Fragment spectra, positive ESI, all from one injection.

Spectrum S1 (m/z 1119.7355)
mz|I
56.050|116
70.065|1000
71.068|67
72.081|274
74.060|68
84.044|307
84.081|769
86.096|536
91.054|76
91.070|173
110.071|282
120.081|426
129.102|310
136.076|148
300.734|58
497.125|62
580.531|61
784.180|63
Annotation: Fragments with one fitting formula: 136.076 C8H10NO+, 129.102 C6H13N2O+, 120.081 C8H10N+, 110.071 C5H8N3+, 91.054 C7H7+, 86.096 C5H12N+, 84.081 C5H10N+, 84.044 C4H6NO+, 74.060 C3H8NO+, 72.081 C4H10N+, 70.065 C4H8N+, 56.050 C3H6N+. Possible markers: 120.081 (phenylalanine immonium), 110.071 (histidine immonium), 86.096 (leucine or isoleucine immonium). No formula scored well. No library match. Retention time: 5.0 min.

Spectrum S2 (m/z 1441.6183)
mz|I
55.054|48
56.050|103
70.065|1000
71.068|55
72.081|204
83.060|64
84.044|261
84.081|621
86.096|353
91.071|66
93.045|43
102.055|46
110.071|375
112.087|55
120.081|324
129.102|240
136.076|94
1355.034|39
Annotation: Fragments with one fitting formula: 136.076 C8H10NO+, 129.102 C6H13N2O+, 120.081 C8H10N+, 112.087 C5H10N3+, 110.071 C5H8N3+, 86.096 C5H12N+, 84.081 C5H10N+, 84.044 C4H6NO+, 83.060 C4H7N2+, 72.081 C4H10N+, 70.065 C4H8N+, 56.050 C3H6N+. Possible markers: 120.081 (phenylalanine immonium), 110.071 (histidine immonium), 86.096 (leucine or isoleucine immonium). No formula scored well. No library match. Retention time: 5.0 min.

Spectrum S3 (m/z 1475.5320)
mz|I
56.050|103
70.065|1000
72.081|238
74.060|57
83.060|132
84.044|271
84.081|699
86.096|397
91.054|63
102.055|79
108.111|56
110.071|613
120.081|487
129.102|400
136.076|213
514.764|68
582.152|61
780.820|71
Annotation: Fragments with one fitting formula: 136.076 C8H10NO+, 129.102 C6H13N2O+, 120.081 C8H10N+, 110.071 C5H8N3+, 102.055 C4H8NO2+, 91.054 C7H7+, 86.096 C5H12N+, 84.081 C5H10N+, 84.044 C4H6NO+, 83.060 C4H7N2+, 74.060 C3H8NO+, 72.081 C4H10N+, 70.065 C4H8N+, 56.050 C3H6N+. Possible markers: 136.076 (tyrosine immonium), 120.081 (phenylalanine immonium), 110.071 (histidine immonium). No formula scored well. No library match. Retention time: 5.0 min.

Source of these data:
Species: Mus musculus
Mass spectrometer: Q Exactive
Material: ileum
Extract: 70% methanol
Project: BAAT knockout mouse metabolome
